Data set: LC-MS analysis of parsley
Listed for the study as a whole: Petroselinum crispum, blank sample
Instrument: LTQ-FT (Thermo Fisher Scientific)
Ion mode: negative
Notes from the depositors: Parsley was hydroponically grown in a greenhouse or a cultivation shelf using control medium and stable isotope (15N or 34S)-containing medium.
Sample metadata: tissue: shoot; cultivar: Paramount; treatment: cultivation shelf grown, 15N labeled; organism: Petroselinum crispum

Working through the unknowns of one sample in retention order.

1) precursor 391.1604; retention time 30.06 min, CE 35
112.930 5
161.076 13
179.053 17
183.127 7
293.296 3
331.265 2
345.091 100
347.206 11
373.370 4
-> Tentative composition C17H27O10-. Another ion of the same compound would help confirm this. Much of the strong signal is not assigned to this ion.

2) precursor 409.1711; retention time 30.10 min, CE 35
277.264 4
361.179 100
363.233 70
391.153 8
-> Tentative composition C17H29O11-. A better scan would help confirm this. Much of the strong signal is not assigned to this ion.

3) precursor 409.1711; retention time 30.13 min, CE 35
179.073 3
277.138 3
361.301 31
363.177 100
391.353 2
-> Tentative composition C17H29O11-. A better scan would help confirm this. Much of the strong signal is not assigned to this ion.

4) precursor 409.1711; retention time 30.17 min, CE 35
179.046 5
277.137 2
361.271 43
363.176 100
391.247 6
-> Tentative composition C17H29O11-. A better scan would help confirm this. Much of the strong signal is not assigned to this ion.

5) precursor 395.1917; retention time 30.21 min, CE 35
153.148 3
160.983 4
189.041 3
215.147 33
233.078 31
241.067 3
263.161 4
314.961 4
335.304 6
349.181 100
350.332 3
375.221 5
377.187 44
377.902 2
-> Tentative composition C17H31O10-.

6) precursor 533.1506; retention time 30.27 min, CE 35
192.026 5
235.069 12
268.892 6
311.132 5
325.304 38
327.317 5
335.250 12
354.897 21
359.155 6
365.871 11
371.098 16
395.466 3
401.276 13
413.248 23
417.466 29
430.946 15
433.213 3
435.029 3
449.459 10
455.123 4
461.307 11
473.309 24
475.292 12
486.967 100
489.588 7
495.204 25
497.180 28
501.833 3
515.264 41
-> Tentative composition C22H29O15-. Much of the strong signal is not assigned to this ion.

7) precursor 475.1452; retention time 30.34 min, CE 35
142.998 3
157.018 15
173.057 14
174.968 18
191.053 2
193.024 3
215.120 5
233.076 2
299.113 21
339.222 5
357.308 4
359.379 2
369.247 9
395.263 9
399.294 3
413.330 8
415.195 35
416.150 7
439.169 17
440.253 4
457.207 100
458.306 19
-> Tentative composition C20H27O13-. Much of the strong signal is not assigned to this ion.

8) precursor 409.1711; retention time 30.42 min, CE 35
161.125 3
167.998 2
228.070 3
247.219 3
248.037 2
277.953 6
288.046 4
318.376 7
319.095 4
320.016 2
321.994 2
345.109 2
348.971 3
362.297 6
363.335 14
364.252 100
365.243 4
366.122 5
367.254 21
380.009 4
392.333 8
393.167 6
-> Tentative composition C17H29O11-. A better scan would help confirm this. Much of the strong signal is not assigned to this ion.

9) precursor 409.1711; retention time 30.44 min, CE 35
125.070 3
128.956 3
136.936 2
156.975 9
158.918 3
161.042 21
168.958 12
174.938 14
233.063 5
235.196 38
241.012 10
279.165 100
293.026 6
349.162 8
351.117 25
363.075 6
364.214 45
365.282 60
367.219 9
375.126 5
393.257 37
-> Tentative composition C17H29O11-. A better scan would help confirm this. Much of the strong signal is not assigned to this ion.

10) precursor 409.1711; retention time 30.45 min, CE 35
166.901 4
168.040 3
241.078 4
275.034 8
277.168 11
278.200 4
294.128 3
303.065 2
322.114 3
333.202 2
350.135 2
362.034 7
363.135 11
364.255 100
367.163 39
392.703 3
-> Tentative composition C17H29O11-. A better scan would help confirm this. Much of the strong signal is not assigned to this ion.

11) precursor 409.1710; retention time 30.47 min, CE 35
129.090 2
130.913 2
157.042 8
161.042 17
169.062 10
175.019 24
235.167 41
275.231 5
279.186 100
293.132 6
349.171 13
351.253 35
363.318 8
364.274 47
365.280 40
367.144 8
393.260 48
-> Tentative composition C17H29O11-. A better scan would help confirm this. Much of the strong signal is not assigned to this ion.

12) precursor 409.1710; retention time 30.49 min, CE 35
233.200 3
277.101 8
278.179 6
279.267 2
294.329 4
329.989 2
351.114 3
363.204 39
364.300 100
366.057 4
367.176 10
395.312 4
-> Tentative composition C17H29O11-. A better scan would help confirm this. Much of the strong signal is not assigned to this ion.

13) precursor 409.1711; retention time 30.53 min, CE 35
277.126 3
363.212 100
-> Tentative composition C17H29O11-. A better scan would help confirm this. Much of the strong signal is not assigned to this ion.

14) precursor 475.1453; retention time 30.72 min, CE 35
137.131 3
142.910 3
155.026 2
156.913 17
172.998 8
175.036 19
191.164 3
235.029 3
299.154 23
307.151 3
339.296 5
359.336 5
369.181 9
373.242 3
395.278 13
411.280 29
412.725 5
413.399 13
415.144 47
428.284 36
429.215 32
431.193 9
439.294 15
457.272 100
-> Tentative composition C20H27O13-. Much of the strong signal is not assigned to this ion.

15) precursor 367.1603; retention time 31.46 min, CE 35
112.978 6
118.899 2
130.925 9
142.931 3
160.991 14
179.087 100 C14H11-
191.037 3
203.247 4
221.093 5
235.056 15
237.154 4
249.295 2
260.757 3
276.005 3
279.227 23
281.213 4
304.327 4
306.919 4
312.998 2
321.154 89 C14H25O8- (loss of CH2O2)
321.965 3
323.236 24
331.165 5
338.847 2
349.073 33
-> Tentative composition C15H27O10-. Confidence 0.59.

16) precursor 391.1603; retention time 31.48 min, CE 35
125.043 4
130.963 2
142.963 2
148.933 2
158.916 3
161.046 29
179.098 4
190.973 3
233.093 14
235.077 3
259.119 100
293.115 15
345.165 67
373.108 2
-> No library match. No formula scored well. Precursor loses C5H8O4 to 259.119. The spectrum may be mixed.
